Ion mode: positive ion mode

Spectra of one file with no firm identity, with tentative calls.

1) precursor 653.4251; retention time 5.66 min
mass=437.3394, intensity=879
mass=351.2659, intensity=366
mass=304.2630, intensity=314
mass=257.1896, intensity=323, assignment=C18H25O+
mass=127.0390, intensity=483, assignment=C6H7O3+
mass=109.1013, intensity=458, assignment=C8H13+
mass=107.0856, intensity=426, assignment=C8H11+
mass=103.0388, intensity=999, assignment=C4H7O3+
mass=95.0853, intensity=373, assignment=C7H11+
mass=85.0285, intensity=413, assignment=C4H5O2+
Result: Best ion formula, uncertain: C36H61O10+. Confidence 0.70.
Possible structures for C36H60O10 [M+H]+ (probability): Fasciculic acid F, CC(O)(CC(=O)O)CC(=O)OC1CC2(C)C3=C(CCC2C(C)(C)C1O)C1(C)CCC(C(CO)CCC(O)C(C)(C)O)C1(C)C(O)C3: 13%; Bryonioside D, CC(CCC(O)C(C)(C)O)C1CCC2(C)C3CC4OC45C(CCC(OC4OC(CO)C(O)C(O)C4O)C5(C)C)C3(C)C(=O)CC12C: 10%; CC(CCC(O)C(C)(C)O)C1CCC2(C)C3CC=C4C(CC(OC5OC(CO)C(O)C(O)C5O)C(O)C4(C)C)C3(C)C(=O)CC12C: 7%; CC(CCC(O)C(C)(C)O)C1C(O)CC2(C)C3CC(=O)C4C(C)(C)C(OC5OC(CO)C(O)C(O)C5O)CCC45CC35CCC12C: 5%; not listed: 65%

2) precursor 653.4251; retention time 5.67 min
mass=550.7300, intensity=229
mass=173.1328, intensity=276, assignment=C13H17+
mass=159.1173, intensity=696, assignment=C12H15+
mass=149.1328, intensity=246, assignment=C11H17+
mass=127.0389, intensity=326, assignment=C6H7O3+
mass=121.1016, intensity=369, assignment=C9H13+
mass=109.1011, intensity=273, assignment=C8H13+
mass=107.0855, intensity=247, assignment=C8H11+
mass=103.0392, intensity=999, assignment=C4H7O3+
mass=95.0854, intensity=345, assignment=C7H11+
Result: Best ion formula, uncertain: C36H61O10+. Confidence 0.79.
Possible structures for C36H60O10 [M+H]+ (probability): Fasciculic acid F, CC(O)(CC(=O)O)CC(=O)OC1CC2(C)C3=C(CCC2C(C)(C)C1O)C1(C)CCC(C(CO)CCC(O)C(C)(C)O)C1(C)C(O)C3: 16%; Sutherlandioside b, CC(CCC(O)C(C)(C)OC1OC(CO)C(O)C(O)C1O)C1CCC2(C)C3C(O)CC4C(C)(C)C(O)CC(=O)C45CC35CCC12C: 5%; CC(O)(CC(=O)O)CC(=O)OC1C(O)CC2(C)C3=C(CCC2C1(C)C)C1(C)CCC(C(CO)CCC(O)C(C)(C)O)C1(C)C(O)C3: 4%; not listed: 75%

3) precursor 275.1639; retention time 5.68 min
mass=165.0542, intensity=350, assignment=C9H9O3+
mass=137.0596, intensity=366, assignment=C8H9O2+
mass=125.0233, intensity=991, assignment=C6H5O3+
mass=109.0285, intensity=356, assignment=C6H5O2+
mass=93.0699, intensity=494, assignment=C7H9+
mass=83.0128, intensity=676, assignment=C4H3O2+
mass=81.0699, intensity=527, assignment=C6H9+
mass=79.0542, intensity=501, assignment=C6H7+
mass=69.0336, intensity=999, assignment=C4H5O+
mass=67.0543, intensity=403, assignment=C5H7+
Result: Ion C17H23O3+, likely [M+H]+ of C17H22O3; structure open. Confidence 0.77.
Possible structures for C17H22O3 [M+H]+ (probability): Cc1c(O)cc(C2C(C)C=CC3CCCCC32)oc1=O: 24%; CC=CC=CCCCCC=Cc1cc(O)c(C)c(=O)o1: 19%; not listed: 57%
